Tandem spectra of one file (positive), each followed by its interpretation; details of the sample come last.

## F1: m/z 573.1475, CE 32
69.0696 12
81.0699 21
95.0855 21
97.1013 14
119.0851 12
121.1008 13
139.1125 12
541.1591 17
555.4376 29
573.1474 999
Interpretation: Small ions: 121.1008 C9H13+, 97.1013 C7H13+, 95.0855 C7H11+, 81.0699 C6H9+, 69.0696 C5H9+. Retention time: 1000 s.

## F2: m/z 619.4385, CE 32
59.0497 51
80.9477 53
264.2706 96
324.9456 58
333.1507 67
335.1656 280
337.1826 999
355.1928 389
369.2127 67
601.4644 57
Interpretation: Small ions: 59.0497 C3H7O+. Retention time: 1000 s.

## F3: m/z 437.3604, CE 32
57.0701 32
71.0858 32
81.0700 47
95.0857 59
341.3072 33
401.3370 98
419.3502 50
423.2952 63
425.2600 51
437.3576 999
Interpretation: Precursor loses H2O to 419.3502. Small ions: 95.0857 C7H11+, 81.0700 C6H9+, 71.0858 C5H11+, 57.0701 C4H9+. Retention time: 1001 s.

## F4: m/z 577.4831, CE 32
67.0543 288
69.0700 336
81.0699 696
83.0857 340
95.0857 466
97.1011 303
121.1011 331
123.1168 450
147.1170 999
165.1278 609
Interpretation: Composition C36H65O5+; not identified further. This scan alone may not settle the call. Estimated probability 0.92. Retention time: 1001 s.
Assigned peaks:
- 67.0543: C5H7+
- 69.0700: C5H9+
- 81.0699: C6H9+
- 83.0857: C6H11+
- 95.0857: C7H11+
- 97.1011: C7H13+
- 121.1011: C9H13+
- 123.1168: C9H15+
- 147.1170: C11H15+
- 165.1278: C11H17O+

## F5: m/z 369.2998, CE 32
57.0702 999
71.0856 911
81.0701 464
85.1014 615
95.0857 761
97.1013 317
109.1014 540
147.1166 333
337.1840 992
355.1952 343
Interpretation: Small ions: 147.1166 C11H15+, 109.1014 C8H13+, 97.1013 C7H13+, 95.0857 C7H11+, 85.1014 C6H13+, 81.0701 C6H9+, 71.0856 C5H11+, 57.0702 C4H9+. Retention time: 1001 s.

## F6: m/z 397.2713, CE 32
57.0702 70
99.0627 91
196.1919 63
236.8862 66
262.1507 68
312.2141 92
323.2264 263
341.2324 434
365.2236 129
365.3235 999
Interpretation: Composition C21H42KO4+; not identified further. Another ion of the same compound would help confirm this. Some main peaks are unassigned, so the spectrum may be mixed. Retention time: 1002 s.

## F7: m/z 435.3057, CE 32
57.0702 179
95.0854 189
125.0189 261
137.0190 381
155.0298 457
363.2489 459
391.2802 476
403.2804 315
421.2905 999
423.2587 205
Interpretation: Precursor loses CH4O to 403.2804. Small ions: 95.0854 C7H11+, 57.0702 C4H9+. Tentative formulas, best first: C21H43N2O7+ (score 0.28, explains 86%). Retention time: 1002 s.

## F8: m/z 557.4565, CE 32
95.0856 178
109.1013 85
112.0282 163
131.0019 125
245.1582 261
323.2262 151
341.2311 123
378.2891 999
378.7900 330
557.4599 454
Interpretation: Best ion formula, uncertain: C36H61O4+. Another ion of the same compound would help confirm this. Some main peaks are unassigned, so the spectrum may be mixed. The spectrum may be mixed. Retention time: 1002 s.

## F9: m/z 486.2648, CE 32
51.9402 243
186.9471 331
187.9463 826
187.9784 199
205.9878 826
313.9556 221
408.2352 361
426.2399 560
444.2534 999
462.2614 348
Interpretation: Precursor loses C2H2O to 444.2534. Retention time: 1003 s.

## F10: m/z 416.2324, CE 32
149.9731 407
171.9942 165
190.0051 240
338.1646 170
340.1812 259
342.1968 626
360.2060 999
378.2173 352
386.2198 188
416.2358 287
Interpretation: No annotation. Retention time: 1003 s.

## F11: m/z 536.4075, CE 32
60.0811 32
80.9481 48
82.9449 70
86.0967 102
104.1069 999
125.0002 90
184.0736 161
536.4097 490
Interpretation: Probably LPC O-20:1, C28H58NO6P, as [M+H]+. Estimated probability 0.86. Retention time: 1003 s.
Assigned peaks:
- 86.0967: C5H12N+
- 104.1069: C5H14NO+
- 125.0002: C2H6O4P+
- 184.0736: C5H15NO4P+
- 536.4097: precursor

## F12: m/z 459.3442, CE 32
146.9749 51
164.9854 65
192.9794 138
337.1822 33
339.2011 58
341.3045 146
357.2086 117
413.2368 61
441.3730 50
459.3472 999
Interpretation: Unassigned. The spectrum may be mixed. Retention time: 1005 s.

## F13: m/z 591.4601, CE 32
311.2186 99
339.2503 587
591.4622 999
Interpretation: Best ion formula, uncertain: C34H64NaO6+. Estimated probability 0.61. Retention time: 1006 s.
Assigned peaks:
- 311.2186: C16H32NaO4+
- 339.2503: C18H36NaO4+
- 591.4622: precursor

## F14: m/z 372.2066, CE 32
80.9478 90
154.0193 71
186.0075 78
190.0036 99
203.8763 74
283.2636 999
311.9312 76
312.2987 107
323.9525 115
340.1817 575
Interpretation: Precursor loses CH4O to 340.1817. Retention time: 1006 s.

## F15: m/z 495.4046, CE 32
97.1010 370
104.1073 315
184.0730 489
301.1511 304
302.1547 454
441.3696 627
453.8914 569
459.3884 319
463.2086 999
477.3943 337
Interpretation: Precursor loses H2O to 477.3943. Small ions: 104.1073 C5H14NO+, 97.1010 C7H13+. Often a marker: 104.1073 (choline); isomers are possible. Retention time: 1006 s.

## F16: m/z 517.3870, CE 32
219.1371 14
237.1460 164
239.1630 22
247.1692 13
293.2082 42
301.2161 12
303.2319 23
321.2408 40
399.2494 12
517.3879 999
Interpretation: Best ion formula, uncertain: C30H54NaO5+. Estimated probability 0.57. Retention time: 1008 s.
Assigned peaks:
- 237.1460: C12H22NaO3+
- 247.1692: C16H23O2+
- 293.2082: C16H30NaO3+
- 303.2319: C20H31O2+
- 321.2408: C18H34NaO3+
- 517.3879: precursor

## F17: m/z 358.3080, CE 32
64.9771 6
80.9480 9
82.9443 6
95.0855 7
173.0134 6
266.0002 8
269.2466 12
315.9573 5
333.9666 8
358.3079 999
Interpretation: Composition C22H41NNaO+; not identified further. Another ion of the same compound would help confirm this. Retention time: 1009 s.

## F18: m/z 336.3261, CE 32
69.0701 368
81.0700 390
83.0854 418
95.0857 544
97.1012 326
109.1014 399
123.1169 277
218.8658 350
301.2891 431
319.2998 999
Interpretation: Precursor loses NH3 to 319.2998, H2O + NH3 to 301.2891. Tentative formulas, best first: C22H42NO+ (score 0.91, explains 66%). The first would be C22H41NO as [M+H]+. Under C22H42NO+: assigned ions: 319.2998 C22H39O+, 301.2891 C22H37+, 123.1169 C9H15+, 109.1014 C8H13+, 97.1012 C7H13+, 95.0857 C7H11+, 83.0854 C6H11+, 81.0700 C6H9+, 69.0701 C5H9+. The spectrum may be mixed. Retention time: 1009 s.

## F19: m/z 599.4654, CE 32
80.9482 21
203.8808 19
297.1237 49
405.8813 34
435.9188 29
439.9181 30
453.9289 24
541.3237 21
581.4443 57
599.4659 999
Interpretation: Composition C36H64NaO5+; not identified further. Another ion of the same compound would help confirm this. Retention time: 1009 s.

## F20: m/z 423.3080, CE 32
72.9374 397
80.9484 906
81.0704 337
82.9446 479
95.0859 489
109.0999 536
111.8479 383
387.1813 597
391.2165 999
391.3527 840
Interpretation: Best ion formula, uncertain: C23H44NaO5+. Another ion of the same compound would help confirm this. Retention time: 1009 s.

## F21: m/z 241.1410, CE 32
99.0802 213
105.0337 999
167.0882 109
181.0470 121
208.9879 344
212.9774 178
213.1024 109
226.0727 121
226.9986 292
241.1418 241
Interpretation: Small ions: 99.0802 C6H11O+. The spectrum may be mixed. Retention time: 1009 s.

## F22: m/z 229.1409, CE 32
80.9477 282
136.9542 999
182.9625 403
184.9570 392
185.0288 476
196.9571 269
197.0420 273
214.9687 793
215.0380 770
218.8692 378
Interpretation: Likely inorganic or metal-containing ion. This scan alone may not settle the call. Estimated probability 0.78. The spectrum may be mixed. Retention time: 1010 s.

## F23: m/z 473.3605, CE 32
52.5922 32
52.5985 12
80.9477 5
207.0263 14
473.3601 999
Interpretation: Best ion formula, uncertain: C28H50NaO4+. Another ion of the same compound would help confirm this. Retention time: 1010 s.

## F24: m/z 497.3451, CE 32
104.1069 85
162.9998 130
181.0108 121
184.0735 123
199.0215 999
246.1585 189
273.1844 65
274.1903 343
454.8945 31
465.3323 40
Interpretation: Tentative formulas, best first: C26H50NaO7+ (score 0.59, explains 77%). The first would be C26H50O7 as [M+Na]+. Under C26H50NaO7+: fragment formulas: 273.1844 C18H25O2+, 199.0215 C6H8NaO6+. The spectrum may be mixed. Retention time: 1010 s.

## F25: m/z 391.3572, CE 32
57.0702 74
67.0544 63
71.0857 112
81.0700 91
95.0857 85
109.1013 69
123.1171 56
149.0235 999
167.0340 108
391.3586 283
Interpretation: Small ions: 123.1171 C9H15+, 109.1013 C8H13+, 95.0857 C7H11+, 81.0700 C6H9+, 71.0857 C5H11+, 67.0544 C5H7+, 57.0702 C4H9+. The spectrum may be mixed. Retention time: 1011 s.

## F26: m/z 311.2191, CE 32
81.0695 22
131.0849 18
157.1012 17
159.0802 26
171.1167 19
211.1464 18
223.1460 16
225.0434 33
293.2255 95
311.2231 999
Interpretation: Small ions: 81.0695 C6H9+. Retention time: 1011 s.

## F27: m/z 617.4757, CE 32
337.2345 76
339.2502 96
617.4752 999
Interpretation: Best ion formula, uncertain: C36H66NaO6+. Estimated probability 0.60. Retention time: 1012 s.
Assigned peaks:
- 337.2345: C18H34NaO4+
- 339.2502: C18H36NaO4+
- 617.4752: precursor

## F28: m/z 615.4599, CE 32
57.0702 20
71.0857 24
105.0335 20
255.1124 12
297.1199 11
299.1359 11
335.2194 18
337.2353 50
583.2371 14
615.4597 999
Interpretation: Best ion formula, uncertain: C36H64NaO6+. Estimated probability 0.59. Retention time: 1012 s.
Assigned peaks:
- 57.0702: C4H9+
- 71.0857: C5H11+
- 105.0335: C7H5O+
- 335.2194: C18H32NaO4+
- 337.2353: C18H34NaO4+
- 615.4597: precursor

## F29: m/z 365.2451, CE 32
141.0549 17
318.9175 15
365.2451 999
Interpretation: Composition C23H34NaO2+; not identified further. Another ion of the same compound would help confirm this. Retention time: 1012 s.

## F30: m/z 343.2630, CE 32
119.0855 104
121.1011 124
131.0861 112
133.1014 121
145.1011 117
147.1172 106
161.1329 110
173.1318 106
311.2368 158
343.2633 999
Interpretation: Tentatively the lipid FA 22:6 methyl ester (C23H34O2, [M+H]+). Estimated probability 0.55. Retention time: 1012 s.
Assigned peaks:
- 119.0855: C9H11+
- 121.1011: C9H13+
- 131.0861: C10H11+
- 133.1014: C10H13+
- 145.1011: C11H13+
- 147.1172: C11H15+
- 161.1329: C12H17+
- 173.1318: C13H17+
- 311.2368: C22H31O+ (CH4O lost)
- 343.2633: precursor

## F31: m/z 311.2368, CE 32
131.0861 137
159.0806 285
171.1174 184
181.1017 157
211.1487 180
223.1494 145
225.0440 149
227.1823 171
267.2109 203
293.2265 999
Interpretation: Precursor loses H2O to 293.2265. Tentative formulas, best first: C22H31O+ (score 0.96, explains 69%). Under C22H31O+: fragment formulas: 293.2265 C22H29+, 267.2109 C20H27+, 211.1487 C16H19+, 181.1017 C14H13+, 171.1174 C13H15+, 159.0806 C11H11O+, 131.0861 C10H11+. Retention time: 1012 s.

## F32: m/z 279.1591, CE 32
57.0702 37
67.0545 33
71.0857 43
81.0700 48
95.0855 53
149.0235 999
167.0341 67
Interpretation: Tentatively MEHP, CCCCC(CC)COC(=O)c1ccccc1C(=O)O or a related isomer (C16H22O4, [M+H]+). Class: Benzene and substituted derivatives. Estimated probability 0.65. The spectrum may be mixed. Retention time: 1012 s.
Assigned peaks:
- 71.0857: C5H11+
- 81.0700: C6H9+
- 95.0855: C7H11+
- 149.0235: C8H5O3+
- 167.0341: C8H7O4+
Possible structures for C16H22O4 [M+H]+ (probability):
- MEHP, CCCCC(CC)COC(=O)c1ccccc1C(=O)O (0.45)
- Octyl hydrogen phthalate, CCCCCCCCOC(=O)c1ccccc1C(=O)O (0.04)
- other (0.51)

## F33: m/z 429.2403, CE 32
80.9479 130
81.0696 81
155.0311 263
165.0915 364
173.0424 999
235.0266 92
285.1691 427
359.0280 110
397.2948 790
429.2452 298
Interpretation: Small ions: 165.0915 C10H13O2+, 81.0696 C6H9+. Retention time: 1012 s.

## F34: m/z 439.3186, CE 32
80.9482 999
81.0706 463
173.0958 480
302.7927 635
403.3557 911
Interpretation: Best ion formula, uncertain: C27H44NaO3+. Another ion of the same compound would help confirm this. Retention time: 1012 s.

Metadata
Source: Homo sapiens
Instrument: Thermo Q Exactive HF-X Orbitrap
Run type: standard
Material: NIST SRM 1950 blood plasma
Sample metadata: chromatography: Reversed phase; Acquity UPLC HSS T3 C18 (100 x 2.1mm, 1.8um)
Study: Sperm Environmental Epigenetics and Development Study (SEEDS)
